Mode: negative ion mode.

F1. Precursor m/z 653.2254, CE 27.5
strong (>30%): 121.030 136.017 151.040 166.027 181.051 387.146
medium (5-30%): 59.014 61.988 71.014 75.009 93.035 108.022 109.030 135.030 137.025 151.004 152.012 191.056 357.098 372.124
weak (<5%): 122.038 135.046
Fragments with one fitting formula: 109.030 C6H5O2-, 93.035 C6H5O-, 75.009 C2H3O3-, 71.014 C3H3O2-, 59.014 C2H3O2-. Formula candidates: C34H37O13- 0.32. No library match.

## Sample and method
Source given for the study: Prunus persica
MS platform: Q Exactive
Title: Reference metabolome of Prunus persica, several tissues, redundant spectra removed
